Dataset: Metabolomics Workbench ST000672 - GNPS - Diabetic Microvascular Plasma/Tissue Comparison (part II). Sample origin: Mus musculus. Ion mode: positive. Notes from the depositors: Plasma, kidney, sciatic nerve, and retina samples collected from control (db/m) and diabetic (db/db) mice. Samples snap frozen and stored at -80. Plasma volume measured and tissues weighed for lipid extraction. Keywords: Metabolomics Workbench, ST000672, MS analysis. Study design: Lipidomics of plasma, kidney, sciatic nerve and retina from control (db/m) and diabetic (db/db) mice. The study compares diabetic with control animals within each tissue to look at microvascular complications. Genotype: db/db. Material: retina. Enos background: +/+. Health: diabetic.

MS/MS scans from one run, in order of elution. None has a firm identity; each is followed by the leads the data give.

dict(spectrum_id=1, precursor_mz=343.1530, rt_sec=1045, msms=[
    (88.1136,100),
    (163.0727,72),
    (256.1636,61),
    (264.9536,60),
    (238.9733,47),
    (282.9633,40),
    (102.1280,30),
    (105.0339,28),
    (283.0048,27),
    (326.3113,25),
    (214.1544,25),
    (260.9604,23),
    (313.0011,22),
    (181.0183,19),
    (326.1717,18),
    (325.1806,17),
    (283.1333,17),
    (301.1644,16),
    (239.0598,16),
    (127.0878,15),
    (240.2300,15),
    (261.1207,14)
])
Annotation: Mass differences fit C2H4O2 to 283.1333. Fragments with one fitting formula: 102.1280 C6H16N+.

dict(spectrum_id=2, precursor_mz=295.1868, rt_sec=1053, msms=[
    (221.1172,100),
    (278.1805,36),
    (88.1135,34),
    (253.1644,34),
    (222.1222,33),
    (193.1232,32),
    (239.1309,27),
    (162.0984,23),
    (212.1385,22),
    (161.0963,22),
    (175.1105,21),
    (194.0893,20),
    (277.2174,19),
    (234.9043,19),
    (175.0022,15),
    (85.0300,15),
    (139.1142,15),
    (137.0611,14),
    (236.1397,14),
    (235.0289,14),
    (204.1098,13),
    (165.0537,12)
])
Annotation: Unassigned.

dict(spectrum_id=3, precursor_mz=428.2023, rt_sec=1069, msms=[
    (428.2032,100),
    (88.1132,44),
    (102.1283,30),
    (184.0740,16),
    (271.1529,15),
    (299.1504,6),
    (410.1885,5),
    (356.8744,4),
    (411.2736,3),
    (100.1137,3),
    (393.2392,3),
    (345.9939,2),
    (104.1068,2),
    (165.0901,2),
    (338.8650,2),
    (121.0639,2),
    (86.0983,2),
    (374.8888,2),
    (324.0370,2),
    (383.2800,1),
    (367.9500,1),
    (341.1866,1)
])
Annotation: Fragments with one fitting formula: 104.1068 C5H14NO+, 102.1283 C6H16N+.

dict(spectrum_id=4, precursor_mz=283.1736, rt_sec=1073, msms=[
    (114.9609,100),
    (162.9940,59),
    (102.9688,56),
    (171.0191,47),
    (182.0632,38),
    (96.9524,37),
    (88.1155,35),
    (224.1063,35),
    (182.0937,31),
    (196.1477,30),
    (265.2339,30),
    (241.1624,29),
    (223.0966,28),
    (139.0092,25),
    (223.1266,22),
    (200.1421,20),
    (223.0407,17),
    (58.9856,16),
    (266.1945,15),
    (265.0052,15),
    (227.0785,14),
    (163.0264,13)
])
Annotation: Mass differences fit C2H2O to 241.1624.

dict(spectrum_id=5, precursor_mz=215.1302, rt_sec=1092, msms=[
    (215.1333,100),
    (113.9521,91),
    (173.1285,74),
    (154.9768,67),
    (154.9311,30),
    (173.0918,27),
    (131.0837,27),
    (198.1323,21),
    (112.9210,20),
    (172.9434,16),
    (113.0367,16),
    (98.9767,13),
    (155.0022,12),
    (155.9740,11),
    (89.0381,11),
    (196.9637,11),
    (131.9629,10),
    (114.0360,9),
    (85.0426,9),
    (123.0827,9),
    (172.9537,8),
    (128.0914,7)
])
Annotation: No confident match or formula.

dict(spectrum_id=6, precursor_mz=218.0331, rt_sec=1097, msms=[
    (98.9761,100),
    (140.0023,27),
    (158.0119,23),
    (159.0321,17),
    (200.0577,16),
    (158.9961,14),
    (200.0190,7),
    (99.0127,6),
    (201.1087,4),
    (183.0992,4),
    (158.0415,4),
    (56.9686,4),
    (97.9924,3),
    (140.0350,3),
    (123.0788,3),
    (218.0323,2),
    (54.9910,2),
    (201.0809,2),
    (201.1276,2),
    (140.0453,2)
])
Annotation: Reads as calcium adduct ion (CaC6H12NO5+). Estimated probability 0.62.

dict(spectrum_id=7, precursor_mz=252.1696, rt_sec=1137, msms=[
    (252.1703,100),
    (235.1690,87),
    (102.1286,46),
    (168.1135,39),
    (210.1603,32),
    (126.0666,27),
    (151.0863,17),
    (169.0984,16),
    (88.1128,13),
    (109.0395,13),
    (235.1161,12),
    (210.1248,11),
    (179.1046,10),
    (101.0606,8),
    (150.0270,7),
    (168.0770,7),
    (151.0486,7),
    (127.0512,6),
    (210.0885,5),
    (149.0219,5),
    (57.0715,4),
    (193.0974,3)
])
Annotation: Formula candidates: C13H22N3O2+, score 0.24. Mass differences fit C2H2O to 210.1603. Fragments with one fitting formula: 109.0395 C5H5N2O+, 102.1286 C6H16N+, 101.0606 C5H9O2+, 88.1128 C5H14N+.

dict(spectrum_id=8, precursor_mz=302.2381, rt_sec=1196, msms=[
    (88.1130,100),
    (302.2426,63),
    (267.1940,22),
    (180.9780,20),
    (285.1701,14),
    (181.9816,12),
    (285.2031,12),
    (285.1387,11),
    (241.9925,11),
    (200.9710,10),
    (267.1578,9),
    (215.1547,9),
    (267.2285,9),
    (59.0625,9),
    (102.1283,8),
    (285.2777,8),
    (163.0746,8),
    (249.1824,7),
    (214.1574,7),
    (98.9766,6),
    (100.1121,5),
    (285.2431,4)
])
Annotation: Fragments with one fitting formula: 102.1283 C6H16N+, 100.1121 C6H14N+.
